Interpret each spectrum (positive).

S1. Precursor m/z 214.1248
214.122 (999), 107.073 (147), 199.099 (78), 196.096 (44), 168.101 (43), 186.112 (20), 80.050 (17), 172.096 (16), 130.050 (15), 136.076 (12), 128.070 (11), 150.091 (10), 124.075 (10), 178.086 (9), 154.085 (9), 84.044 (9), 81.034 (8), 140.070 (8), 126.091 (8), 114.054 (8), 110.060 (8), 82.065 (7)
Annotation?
By mass alone: 136.076 C8H10NO+, 124.075 C7H10NO+, 110.060 C6H8NO+, 84.044 C4H6NO+, 81.034 C5H5O+, 80.050 C5H6N+. Formula: undetermined. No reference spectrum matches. Retention time: 1.1 min.

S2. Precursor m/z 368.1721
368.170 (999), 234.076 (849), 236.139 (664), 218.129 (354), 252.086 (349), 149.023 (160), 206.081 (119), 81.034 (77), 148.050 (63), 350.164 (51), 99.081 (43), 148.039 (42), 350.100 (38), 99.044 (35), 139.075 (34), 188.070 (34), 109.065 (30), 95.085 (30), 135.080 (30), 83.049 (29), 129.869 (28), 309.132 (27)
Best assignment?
By mass alone: 99.081 C6H11O+, 81.034 C5H5O+. Formula: undetermined. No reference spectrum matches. Retention time: 2.8 min.

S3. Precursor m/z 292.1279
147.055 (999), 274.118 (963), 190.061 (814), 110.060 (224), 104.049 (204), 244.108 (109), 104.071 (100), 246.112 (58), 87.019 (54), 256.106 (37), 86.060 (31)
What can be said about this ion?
Losses from the precursor: H2O to 274.118. Tentative formulas, best first: C14H18N3O4+ (score 0.80, explains 97%). If right, neutral C14H17N3O4, [M+H]+. Assuming C14H18N3O4+: peaks explained: 274.118 C14H16N3O3+, 244.108 C13H14N3O2+, 190.061 C9H8N3O2+, 147.055 C8H7N2O+, 110.060 C6H8NO+, 104.071 C4H10NO2+, 104.049 C7H6N+, 87.019 C2H3N2O2+. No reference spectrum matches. Retention time: 2.5 min.

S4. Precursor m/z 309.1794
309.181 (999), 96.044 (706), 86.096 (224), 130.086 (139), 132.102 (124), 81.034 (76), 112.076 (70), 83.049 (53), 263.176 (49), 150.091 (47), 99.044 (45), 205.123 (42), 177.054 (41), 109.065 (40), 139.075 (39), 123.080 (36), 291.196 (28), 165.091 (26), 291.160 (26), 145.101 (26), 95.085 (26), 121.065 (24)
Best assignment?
Ion formula probably C16H25N2O4+. This spectrum alone may not be enough to confirm it. (p = 0.51). Retention time: 2.6 min.
Peaks:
309.181 C16H25N2O4+ (precursor)
263.176 C15H23N2O2+
205.123 C13H17O2+
177.054 C10H9O3+
150.091 C9H12NO+
139.075 C8H11O2+
132.102 C6H14NO2+
130.086 C6H12NO2+
123.080 C8H11O+
112.076 C6H10NO+
109.065 C7H9O+
99.044 C5H7O2+
96.044 C5H6NO+
86.096 C5H12N+
83.049 C5H7O+
81.034 C5H5O+

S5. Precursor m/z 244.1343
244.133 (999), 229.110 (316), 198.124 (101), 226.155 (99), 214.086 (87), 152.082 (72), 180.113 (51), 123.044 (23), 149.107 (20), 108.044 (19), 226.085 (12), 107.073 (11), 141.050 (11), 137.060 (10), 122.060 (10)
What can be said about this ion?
By mass alone: 123.044 C7H7O2+, 108.044 C6H6NO+. Formula: undetermined. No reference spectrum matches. Retention time: 1.2 min.

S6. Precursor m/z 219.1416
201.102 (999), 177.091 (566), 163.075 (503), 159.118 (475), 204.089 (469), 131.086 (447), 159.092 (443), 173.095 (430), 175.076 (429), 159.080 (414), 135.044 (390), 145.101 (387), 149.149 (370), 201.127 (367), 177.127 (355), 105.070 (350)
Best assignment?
Ion formula probably C10H20NO4+. What was isolated is the M+1 isotope of that ion. Retention time: 1.7 min.

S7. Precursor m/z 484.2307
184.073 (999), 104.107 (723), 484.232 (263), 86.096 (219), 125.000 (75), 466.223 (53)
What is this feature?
C20H39NO10P+; most likely C20H38NO10P as [M+H]+. No structure assigned. Class: Glycerophospholipids. (p = 0.97). Retention time: 2.8 min.
Structure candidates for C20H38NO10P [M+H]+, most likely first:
CCCCCC(=O)OCC(COP(=O)([O-])OCC[N+](C)(C)C)OC(=O)CCCCC(=O)O (in silico): 0.04
CCCCCCC(=O)OCC(COP(=O)([O-])OCC[N+](C)(C)C)OC(=O)CCCC(=O)O (in silico): 0.04
CCCCCC(=O)OC(COC(=O)CCCCC(=O)O)COP(=O)([O-])OCC[N+](C)(C)C (in silico): 0.03
none of these: 0.89
Peaks:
484.232 C20H39NO10P+ (precursor)
184.073 C5H15NO4P+
125.000 C2H6O4P+
104.107 C5H14NO+
86.096 C5H12N+

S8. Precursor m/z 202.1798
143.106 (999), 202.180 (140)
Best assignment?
[M]+ of C11H24NO2; best candidate, uncertain: Hexanoylcholine, CCCCCC(=O)OCC[N+](C)(C)C. Class: Organonitrogen compounds. (p = 0.51). Retention time: 2.7 min.
Structure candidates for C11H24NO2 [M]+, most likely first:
Hexanoylcholine, CCCCCC(=O)OCC[N+](C)(C)C: 0.51
none of these: 0.49
Peaks:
202.180 C11H24NO2+ (precursor)
143.106 C8H15O2+

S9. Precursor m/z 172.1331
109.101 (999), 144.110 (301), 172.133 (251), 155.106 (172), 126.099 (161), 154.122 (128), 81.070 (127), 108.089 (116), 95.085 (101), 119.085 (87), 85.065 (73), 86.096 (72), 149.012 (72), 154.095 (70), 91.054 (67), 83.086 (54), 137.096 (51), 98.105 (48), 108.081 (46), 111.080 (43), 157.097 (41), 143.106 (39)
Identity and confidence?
C9H18NO2+; most likely C9H14O2 as [M+NH4]+. No structure assigned. (p = 0.79). Retention time: 2.6 min.
Peaks:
172.133 C9H18NO2+ (precursor)
155.106 C9H15O2+
154.122 C9H16NO+
137.096 C9H13O+
119.085 C9H11+
111.080 C7H11O+
109.101 C8H13+
95.085 C7H11+
91.054 C7H7+
85.065 C5H9O+
83.086 C6H11+
81.070 C6H9+

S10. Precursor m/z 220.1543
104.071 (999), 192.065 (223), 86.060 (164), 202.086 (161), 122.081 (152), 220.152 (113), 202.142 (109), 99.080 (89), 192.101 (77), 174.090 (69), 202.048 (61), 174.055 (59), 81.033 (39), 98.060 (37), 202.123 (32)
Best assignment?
Ion formula probably C10H22NO4+. This spectrum alone may not be enough to confirm it. (p = 0.83). Retention time: 2.3 min.
Structure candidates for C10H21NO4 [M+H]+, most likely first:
N-[1,3-dihydroxy-2-(hydroxymethyl)propan-2-yl]hexanamide, CCCCCC(=O)NC(CO)(CO)CO: 0.07
[bis(2-hydroxyethyl)amino] hexanoate, CCCCCC(=O)ON(CCO)CCO: 0.03
none of these: 0.90
Peaks:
220.152 C10H22NO4+ (precursor)
122.081 C4H12NO3+
104.071 C4H10NO2+
99.080 C6H11O+
86.060 C4H8NO+

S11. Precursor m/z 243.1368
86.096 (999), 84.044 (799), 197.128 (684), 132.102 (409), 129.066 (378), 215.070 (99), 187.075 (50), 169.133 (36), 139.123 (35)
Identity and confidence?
By mass alone: 86.096 C5H12N+. Often a marker: 86.096 (leucine or isoleucine immonium); isomers are possible. Formula: undetermined. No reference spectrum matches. Retention time: 2.1 min.

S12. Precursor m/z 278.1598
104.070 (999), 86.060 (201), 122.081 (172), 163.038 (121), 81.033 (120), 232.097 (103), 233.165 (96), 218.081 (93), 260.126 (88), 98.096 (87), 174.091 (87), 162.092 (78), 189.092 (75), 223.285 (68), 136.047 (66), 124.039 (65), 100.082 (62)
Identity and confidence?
C12H24NO6+; most likely C12H23NO6 as [M+H]+. No structure assigned. This scan alone may not settle the call. (p = 0.89). Retention time: 1.7 min.
Peaks:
174.091 C11H12NO+
162.092 C10H12NO+
124.039 C6H6NO2+
122.081 C4H12NO3+
104.070 C4H10NO2+
98.096 C6H12N+
86.060 C4H8NO+
81.033 C5H5O+

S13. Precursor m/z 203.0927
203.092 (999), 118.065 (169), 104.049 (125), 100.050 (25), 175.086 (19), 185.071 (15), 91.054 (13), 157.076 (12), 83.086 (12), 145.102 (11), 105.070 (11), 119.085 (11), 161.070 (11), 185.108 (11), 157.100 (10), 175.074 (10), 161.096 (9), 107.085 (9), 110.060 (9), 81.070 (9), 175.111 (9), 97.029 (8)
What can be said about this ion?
C10H11N4O+; most likely C10H10N4O as [M+H]+. No structure assigned. (p = 0.86). Retention time: 2.0 min.
Structure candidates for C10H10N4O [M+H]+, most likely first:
Metamitron, Cc1nnc(-c2ccccc2)c(=O)n1N: 0.24
6-amino-2-methyl-3-phenyl-1,2,4-triazin-5-one, Cn1nc(N)c(=O)nc1-c1ccccc1: 0.05
none of these: 0.71
Peaks:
203.092 C10H11N4O+ (precursor)
161.070 C9H9N2O+
118.065 C8H8N+
110.060 C6H8NO+
107.085 C8H11+
105.070 C8H9+
104.049 C7H6N+
100.050 C3H6N3O+
91.054 C7H7+
81.070 C6H9+

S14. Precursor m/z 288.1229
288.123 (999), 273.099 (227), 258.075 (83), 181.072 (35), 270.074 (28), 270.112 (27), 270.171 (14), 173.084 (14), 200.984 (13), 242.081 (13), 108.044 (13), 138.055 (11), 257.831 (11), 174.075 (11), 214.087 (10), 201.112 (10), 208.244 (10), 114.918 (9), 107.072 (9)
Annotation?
C16H18NO4+; most likely C16H17NO4 as [M+H]+. No structure assigned. (p = 0.84). Retention time: 1.2 min.
Peaks:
288.123 C16H18NO4+ (precursor)
273.099 C15H15NO4+•
270.112 C16H16NO3+
258.075 C14H12NO4+
242.081 C14H12NO3+
174.075 C7H12NO4+
138.055 C7H8NO2+
108.044 C6H6NO+

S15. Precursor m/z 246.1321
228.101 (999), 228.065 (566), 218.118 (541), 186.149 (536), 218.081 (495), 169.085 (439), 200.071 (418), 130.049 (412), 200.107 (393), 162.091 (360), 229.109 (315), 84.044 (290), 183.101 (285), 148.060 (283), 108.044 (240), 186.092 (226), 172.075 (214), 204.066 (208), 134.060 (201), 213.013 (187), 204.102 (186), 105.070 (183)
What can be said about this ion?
By mass alone: 148.060 C5H10NO4+, 130.049 C5H8NO3+, 105.070 C8H9+, 84.044 C4H6NO+. Often a marker: 84.044 (glutamate or glutamine fragment); isomers are possible. Formula: undetermined. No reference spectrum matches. Retention time: 2.6 min.

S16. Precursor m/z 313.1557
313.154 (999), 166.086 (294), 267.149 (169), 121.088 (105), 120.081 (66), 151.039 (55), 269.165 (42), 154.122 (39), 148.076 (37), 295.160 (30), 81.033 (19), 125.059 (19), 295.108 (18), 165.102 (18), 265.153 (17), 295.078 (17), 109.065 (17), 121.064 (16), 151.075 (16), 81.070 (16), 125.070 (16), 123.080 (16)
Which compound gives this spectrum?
Losses from the precursor: CO2 to 269.165. Tentative formulas, best first: C18H21N2O3+ (score 0.52, explains 83%). If right, neutral C18H20N2O3, [M+H]+. Assuming C18H21N2O3+: main product ions: 269.165 C17H21N2O+, 267.149 C17H19N2O+, 166.086 C9H12NO2+, 165.102 C9H13N2O+, 154.122 C9H16NO+, 151.075 C9H11O2+, 151.039 C8H7O3+, 148.076 C9H10NO+, 125.070 C6H9N2O+, 125.059 C7H9O2+, 123.080 C8H11O+, 121.064 C8H9O+, 120.081 C8H10N+, 109.065 C7H9O+, 81.070 C6H9+, 81.033 C5H5O+. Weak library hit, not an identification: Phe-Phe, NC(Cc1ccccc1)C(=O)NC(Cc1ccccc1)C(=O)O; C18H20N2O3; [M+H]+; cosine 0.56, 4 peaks. Retention time: 2.5 min.

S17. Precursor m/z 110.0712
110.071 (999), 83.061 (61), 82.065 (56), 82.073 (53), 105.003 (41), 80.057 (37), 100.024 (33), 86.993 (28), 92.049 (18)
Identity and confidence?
C5H8N3+; most likely C5H7N3 as [M+H]+. No structure assigned. Retention time: 1.8 min.

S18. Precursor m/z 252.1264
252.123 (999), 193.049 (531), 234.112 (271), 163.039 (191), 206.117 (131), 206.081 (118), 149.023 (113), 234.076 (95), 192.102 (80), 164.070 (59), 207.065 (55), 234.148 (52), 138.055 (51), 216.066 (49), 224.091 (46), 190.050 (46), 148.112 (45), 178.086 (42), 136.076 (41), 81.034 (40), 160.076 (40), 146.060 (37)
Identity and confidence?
By mass alone: 148.112 C10H14N+. Formula: undetermined. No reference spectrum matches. Retention time: 0.9 min.

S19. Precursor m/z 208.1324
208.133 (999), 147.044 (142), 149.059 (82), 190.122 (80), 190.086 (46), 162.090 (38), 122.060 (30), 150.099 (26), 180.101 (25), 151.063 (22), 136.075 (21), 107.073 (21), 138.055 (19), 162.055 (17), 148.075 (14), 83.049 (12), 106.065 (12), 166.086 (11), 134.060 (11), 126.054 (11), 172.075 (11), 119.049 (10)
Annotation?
The ion is C12H18NO2+. Retention time: 1.6 min.

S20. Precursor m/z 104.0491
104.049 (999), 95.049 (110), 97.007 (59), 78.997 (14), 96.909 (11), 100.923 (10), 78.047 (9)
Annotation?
The ion is C7H6N+. May be an in-source fragment. Retention time: 1.1 min.

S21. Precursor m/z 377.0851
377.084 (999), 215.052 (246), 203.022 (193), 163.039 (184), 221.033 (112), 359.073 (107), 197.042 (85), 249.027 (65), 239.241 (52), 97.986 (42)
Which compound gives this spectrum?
C16H18NaO9+; most likely C16H18O9 as [M+Na]+. No structure assigned. (p = 0.74). Retention time: 1.5 min.
Structure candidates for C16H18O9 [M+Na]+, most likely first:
Chlorogenic Acid, O=C(C=Cc1ccc(O)c(O)c1)OC1CC(O)(C(=O)O)CC(O)C1O: 0.35
none of these: 0.65
Peaks:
377.084 C16H18NaO9+ (precursor)
359.073 C16H16NaO8+
215.052 C7H12NaO6+
197.042 C7H10NaO5+
163.039 C9H7O3+

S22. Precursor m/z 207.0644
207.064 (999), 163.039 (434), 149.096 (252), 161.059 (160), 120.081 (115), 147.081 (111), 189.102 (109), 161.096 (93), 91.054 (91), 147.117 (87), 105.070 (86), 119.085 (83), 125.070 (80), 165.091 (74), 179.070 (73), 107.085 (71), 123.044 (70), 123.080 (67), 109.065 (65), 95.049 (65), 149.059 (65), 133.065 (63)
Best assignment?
Losses from the precursor: CO to 179.070, CH2O2 to 161.059, C2H2O3 to 133.065. By mass alone: 123.080 C8H11O+, 123.044 C7H7O2+, 119.085 C9H11+, 109.065 C7H9O+, 105.070 C8H9+, 95.049 C6H7O+, 91.054 C7H7+. Often a marker: 91.054 (benzyl or tropylium); isomers are possible. Formula: undetermined. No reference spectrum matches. Retention time: 1.0 min.

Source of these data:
Source given for the study: Homo sapiens
Acquired on: Q Exactive
Sample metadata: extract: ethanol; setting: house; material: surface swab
Project: Homechem LCMS data
Repository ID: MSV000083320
